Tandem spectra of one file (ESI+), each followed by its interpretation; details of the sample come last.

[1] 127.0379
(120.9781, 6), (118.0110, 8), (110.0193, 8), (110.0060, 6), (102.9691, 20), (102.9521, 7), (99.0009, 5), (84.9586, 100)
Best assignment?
Likely inorganic or metal-containing ion. (p = 0.80). RT 35 s.

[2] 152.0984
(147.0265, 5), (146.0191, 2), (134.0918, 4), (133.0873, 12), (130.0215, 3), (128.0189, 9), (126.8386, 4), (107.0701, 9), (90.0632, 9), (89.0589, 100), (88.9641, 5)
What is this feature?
No confident formula. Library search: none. RT 43 s.

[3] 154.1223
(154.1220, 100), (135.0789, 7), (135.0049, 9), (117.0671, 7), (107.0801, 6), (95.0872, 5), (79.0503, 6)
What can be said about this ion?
Ion formula probably C9H16NO+. RT 63 s.

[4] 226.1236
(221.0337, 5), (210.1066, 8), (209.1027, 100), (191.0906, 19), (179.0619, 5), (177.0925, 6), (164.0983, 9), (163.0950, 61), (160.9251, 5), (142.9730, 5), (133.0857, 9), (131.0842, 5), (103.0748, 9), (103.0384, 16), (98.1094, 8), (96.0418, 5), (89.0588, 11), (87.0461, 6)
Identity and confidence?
No confident formula. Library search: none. RT 105 s.

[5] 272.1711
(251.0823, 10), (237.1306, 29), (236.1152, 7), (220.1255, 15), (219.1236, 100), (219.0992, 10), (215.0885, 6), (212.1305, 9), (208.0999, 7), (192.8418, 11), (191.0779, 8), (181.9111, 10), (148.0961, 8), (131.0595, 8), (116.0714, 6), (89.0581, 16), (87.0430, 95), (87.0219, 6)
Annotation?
No confident formula. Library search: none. RT 123 s.

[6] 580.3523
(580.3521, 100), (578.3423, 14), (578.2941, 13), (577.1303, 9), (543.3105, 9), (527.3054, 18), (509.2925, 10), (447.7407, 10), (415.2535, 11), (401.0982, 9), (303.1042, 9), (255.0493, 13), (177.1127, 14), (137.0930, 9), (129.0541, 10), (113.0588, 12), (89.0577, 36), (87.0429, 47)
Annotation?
Ion formula probably C24H54NO14+. A better scan would help confirm this. RT 174 s.

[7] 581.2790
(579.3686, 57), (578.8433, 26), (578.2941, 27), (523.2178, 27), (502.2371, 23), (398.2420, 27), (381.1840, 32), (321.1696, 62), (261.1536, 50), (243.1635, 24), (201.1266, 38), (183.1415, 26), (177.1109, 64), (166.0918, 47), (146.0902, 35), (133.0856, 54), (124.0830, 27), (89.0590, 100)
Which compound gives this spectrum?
By mass alone: 89.0590 C4H9O2+. No confident formula. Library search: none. RT 284 s.

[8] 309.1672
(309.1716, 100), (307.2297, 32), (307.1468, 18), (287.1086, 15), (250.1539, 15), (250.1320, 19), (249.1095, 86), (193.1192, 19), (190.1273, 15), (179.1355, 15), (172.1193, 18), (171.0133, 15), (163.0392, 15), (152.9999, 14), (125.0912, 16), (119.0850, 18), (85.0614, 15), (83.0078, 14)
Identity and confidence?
By mass alone: 119.0850 C9H11+. No confident formula. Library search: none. RT 287 s.

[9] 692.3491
(692.3465, 33) C32H54NO15+ (precursor), (690.4567, 33), (689.4368, 39), (685.3164, 25), (615.3046, 43), (555.2863, 100), (495.2587, 19) C26H39O9+ (C6H15NO6 lost), (405.1585, 20) C14H29O13+, (375.2095, 24) C29H27+, (315.1931, 27) C20H27O3+, (256.1739, 23), (255.1736, 92) C18H23O+, (175.1111, 34) C12H15O+, (171.1354, 24), (145.0439, 19), (117.0724, 22), (95.0491, 25) C6H7O+, (89.0576, 24)
What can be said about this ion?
Ion formula probably C32H54NO15+. Another ion of the same compound would help confirm this. (p = 0.72). RT 320 s.

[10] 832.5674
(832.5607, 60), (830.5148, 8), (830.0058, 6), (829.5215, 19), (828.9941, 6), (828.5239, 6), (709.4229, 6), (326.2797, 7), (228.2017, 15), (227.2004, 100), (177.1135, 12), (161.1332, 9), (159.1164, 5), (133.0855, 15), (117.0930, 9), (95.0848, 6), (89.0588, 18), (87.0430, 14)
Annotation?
By mass alone: 161.1332 C12H17+, 159.1164 C12H15+, 95.0848 C7H11+, 89.0588 C4H9O2+, 87.0430 C4H7O2+. No confident formula. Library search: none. RT 405 s.

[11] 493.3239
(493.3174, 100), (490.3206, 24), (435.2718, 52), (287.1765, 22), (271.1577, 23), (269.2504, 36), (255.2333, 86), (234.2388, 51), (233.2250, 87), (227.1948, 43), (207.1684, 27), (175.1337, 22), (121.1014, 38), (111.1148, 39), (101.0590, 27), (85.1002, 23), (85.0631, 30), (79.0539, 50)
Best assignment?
By mass alone: 121.1014 C9H13+, 85.1002 C6H13+, 79.0539 C6H7+. No confident formula. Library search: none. RT 437 s.

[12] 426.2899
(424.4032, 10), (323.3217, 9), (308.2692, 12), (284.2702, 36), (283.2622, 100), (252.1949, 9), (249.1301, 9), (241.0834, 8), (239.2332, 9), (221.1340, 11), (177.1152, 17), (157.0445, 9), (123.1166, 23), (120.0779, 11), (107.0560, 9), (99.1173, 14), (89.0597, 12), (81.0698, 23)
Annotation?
By mass alone: 123.1166 C9H15+, 99.1173 C7H15+, 89.0597 C4H9O2+, 81.0698 C6H9+. No confident formula. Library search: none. RT 450 s.

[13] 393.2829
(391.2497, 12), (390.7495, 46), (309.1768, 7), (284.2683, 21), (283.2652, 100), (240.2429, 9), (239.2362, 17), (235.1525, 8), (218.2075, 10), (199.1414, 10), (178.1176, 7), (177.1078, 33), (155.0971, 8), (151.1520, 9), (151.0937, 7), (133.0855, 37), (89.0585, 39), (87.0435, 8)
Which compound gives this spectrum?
By mass alone: 89.0585 C4H9O2+, 87.0435 C4H7O2+. No confident formula. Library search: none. RT 452 s.

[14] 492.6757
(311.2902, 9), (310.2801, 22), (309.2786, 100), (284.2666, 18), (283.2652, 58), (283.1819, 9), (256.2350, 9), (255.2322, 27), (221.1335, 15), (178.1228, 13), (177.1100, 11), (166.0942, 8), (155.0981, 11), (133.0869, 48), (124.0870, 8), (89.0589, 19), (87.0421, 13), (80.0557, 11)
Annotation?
By mass alone: 89.0589 C4H9O2+. No confident formula. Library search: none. RT 453 s.

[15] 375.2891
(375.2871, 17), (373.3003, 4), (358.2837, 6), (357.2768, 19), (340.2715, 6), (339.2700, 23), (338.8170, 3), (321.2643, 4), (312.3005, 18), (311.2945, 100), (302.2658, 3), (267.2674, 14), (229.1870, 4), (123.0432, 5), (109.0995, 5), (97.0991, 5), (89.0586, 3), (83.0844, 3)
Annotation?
Ion C24H39O3+, likely [M+H]+ of C24H38O3; structure open. RT 500 s.

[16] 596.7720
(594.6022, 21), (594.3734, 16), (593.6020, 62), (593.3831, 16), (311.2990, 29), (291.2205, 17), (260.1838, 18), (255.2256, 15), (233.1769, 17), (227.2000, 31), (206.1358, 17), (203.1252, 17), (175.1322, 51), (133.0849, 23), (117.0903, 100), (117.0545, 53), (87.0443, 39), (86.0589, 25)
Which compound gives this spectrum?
By mass alone: 117.0545 C5H9O3+, 87.0443 C4H7O2+, 86.0589 C4H8NO+. No confident formula. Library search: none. RT 540 s.

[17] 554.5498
(554.5522, 100) C35H72NO3+ (precursor), (552.3718, 8), (551.4241, 12), (537.4178, 8), (536.5397, 19) C35H70NO2+ (H2O lost), (509.3928, 6), (334.1721, 6), (316.3244, 8), (312.2908, 78) C19H38NO2+, (298.2998, 6), (284.2597, 16), (256.2394, 7), (255.2299, 9) C16H31O2+, (232.1322, 6), (227.2029, 44), (171.1492, 7), (133.0857, 8), (124.0858, 13)
Best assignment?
Ion formula probably C35H72NO3+. (p = 0.83). RT 554 s.

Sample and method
Source: Homo sapiens
Instrument: maXis
Study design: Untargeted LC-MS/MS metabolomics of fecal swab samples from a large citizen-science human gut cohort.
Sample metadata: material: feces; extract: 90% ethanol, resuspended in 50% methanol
Title: AmericanGut3K dataset
